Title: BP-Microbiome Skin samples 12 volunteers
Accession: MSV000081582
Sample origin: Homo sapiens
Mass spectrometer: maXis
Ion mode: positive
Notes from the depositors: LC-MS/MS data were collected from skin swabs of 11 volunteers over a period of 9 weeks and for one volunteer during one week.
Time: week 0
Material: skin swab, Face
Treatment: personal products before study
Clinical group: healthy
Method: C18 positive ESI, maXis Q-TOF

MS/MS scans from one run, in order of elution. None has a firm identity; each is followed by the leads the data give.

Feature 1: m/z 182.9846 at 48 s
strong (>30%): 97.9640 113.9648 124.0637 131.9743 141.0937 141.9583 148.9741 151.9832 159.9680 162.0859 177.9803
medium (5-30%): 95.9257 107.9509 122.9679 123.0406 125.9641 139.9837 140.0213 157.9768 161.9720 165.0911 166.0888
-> Reads as inorganic or metal-containing ion. A better scan would help confirm this.

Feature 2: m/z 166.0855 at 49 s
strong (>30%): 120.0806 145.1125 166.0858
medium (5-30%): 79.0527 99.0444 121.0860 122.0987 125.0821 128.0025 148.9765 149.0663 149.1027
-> Ion C9H12NO2+, likely [M+H]+ of C9H11NO2; structure open.

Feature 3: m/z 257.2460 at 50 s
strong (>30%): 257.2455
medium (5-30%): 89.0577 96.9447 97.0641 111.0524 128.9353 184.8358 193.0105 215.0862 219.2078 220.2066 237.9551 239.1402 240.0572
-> Best ion formula, uncertain: C16H33O2+. A better scan would help confirm this. Some main peaks are unassigned, so the spectrum may be mixed.

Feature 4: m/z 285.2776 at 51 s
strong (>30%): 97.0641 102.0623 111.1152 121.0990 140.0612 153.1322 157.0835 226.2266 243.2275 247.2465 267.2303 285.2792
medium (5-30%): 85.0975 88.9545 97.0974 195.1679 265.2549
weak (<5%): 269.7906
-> Best ion formula, uncertain: C18H37O2+. A better scan would help confirm this. Some main peaks are unassigned, so the spectrum may be mixed.

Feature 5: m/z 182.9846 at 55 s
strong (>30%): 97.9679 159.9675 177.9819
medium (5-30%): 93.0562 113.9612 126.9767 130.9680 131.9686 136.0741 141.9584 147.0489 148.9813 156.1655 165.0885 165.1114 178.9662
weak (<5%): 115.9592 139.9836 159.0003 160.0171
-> Reads as inorganic or metal-containing ion.

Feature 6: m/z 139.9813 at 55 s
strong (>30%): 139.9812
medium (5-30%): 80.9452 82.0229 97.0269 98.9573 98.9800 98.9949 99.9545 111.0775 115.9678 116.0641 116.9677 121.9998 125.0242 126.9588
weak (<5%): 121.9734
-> Reads as inorganic or metal-containing ion. A better scan would help confirm this.

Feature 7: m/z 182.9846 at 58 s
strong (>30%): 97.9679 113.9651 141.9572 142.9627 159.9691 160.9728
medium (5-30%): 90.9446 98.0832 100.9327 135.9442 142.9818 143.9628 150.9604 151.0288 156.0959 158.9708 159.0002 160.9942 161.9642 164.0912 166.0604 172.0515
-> Reads as inorganic or metal-containing ion. A better scan would help confirm this.

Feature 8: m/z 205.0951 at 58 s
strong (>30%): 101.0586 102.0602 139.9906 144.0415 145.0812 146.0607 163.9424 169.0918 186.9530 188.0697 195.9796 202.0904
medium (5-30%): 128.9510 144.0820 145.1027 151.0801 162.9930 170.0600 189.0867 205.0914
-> The ion is C11H13N2O2+. A better scan would help confirm this. Some main peaks are unassigned, so the spectrum may be mixed.

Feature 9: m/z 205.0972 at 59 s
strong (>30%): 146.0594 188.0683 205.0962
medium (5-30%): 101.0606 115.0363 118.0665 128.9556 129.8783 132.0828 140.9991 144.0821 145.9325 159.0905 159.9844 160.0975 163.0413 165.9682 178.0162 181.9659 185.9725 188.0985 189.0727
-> Ion C11H13N2O2+, likely [M+H]+ of C11H12N2O2; structure open.

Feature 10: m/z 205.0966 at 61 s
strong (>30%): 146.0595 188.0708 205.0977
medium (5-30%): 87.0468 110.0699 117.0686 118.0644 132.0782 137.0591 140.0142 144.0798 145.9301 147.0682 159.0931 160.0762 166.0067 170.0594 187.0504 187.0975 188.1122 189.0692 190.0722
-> Ion C11H13N2O2+, likely [M+H]+ of C11H12N2O2; structure open.
Peak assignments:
- 117.0686: C9H9+
- 118.0644: C8H8N+
- 137.0591: C8H9O2+
- 144.0798: C10H10N+
- 146.0595: C9H8NO+
- 160.0762: C10H10NO+
- 170.0594: C11H8NO+
- 188.0708: C11H10NO2+
- 205.0977: C11H13N2O2+ precursor
Ranked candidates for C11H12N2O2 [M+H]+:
- Tryptophan, NC(Cc1c[nH]c2ccccc12)C(=O)O 0.24
- something else 0.76

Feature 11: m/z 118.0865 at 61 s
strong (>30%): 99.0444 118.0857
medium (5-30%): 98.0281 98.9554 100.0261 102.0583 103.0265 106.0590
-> Best ion formula, uncertain: C5H12NO2+. Some main peaks are unassigned, so the spectrum may be mixed.

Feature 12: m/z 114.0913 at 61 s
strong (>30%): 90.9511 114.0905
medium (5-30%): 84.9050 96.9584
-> Best ion formula, uncertain: C6H12NO+.

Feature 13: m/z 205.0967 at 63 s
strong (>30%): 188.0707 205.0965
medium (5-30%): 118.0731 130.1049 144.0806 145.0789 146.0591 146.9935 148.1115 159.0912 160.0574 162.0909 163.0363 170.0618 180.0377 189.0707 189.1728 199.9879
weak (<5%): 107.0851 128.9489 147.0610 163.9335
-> Ion C11H13N2O2+, likely [M+H]+ of C11H12N2O2; structure open. A better scan would help confirm this.
Peak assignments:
- 107.0851: C8H11+
- 144.0806: C10H10N+
- 146.0591: C9H8NO+
- 159.0912: C10H11N2+
- 162.0909: C10H12NO+
- 188.0707: C11H10NO2+
- 205.0965: C11H13N2O2+ precursor
Ranked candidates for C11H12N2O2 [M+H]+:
- Tryptophan, NC(Cc1c[nH]c2ccccc12)C(=O)O 0.21
- 2-(1H-indol-3-ylmethylamino)acetic acid, O=C(O)CNCc1c[nH]c2ccccc12 0.03
- something else 0.76

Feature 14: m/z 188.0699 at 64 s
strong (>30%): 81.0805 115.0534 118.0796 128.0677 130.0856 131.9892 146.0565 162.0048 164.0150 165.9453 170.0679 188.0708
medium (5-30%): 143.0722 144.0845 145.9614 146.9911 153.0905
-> The ion is C11H10NO2+. A better scan would help confirm this. Some main peaks are unassigned, so the spectrum may be mixed.

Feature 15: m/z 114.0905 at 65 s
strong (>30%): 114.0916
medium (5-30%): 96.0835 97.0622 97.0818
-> The ion is C6H12NO+. A better scan would help confirm this.

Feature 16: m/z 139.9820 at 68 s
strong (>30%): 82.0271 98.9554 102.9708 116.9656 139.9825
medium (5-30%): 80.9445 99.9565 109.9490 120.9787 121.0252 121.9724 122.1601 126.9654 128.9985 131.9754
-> Reads as inorganic or metal-containing ion. A better scan would help confirm this.

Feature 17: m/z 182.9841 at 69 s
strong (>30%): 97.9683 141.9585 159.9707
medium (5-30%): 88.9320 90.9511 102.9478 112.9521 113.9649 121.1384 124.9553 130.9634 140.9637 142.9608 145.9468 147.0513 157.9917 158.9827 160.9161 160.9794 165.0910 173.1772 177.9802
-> Reads as inorganic or metal-containing ion. A better scan would help confirm this.

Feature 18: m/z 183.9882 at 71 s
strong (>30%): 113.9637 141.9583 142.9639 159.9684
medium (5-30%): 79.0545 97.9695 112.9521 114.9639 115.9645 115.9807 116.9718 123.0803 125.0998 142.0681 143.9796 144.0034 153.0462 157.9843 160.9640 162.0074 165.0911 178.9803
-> Reads as inorganic or metal-containing ion. A better scan would help confirm this.

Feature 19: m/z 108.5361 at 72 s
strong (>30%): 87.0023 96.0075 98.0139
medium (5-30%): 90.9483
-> Reads as inorganic or metal-containing ion. A better scan would help confirm this.

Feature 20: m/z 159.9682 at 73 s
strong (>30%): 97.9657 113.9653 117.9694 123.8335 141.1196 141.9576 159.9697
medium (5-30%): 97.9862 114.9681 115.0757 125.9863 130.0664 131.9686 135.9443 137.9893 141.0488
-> Reads as inorganic or metal-containing ion. A better scan would help confirm this.

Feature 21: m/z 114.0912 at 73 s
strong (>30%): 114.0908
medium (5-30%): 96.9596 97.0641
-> Best ion formula, uncertain: C6H12NO+.
Peak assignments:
- 97.0641: C6H9O+
- 114.0908: C6H12NO+ precursor

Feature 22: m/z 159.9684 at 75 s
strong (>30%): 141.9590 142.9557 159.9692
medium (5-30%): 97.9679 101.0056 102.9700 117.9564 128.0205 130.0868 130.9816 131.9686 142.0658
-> Best ion formula, uncertain: C4H2NO4S+. A better scan would help confirm this.
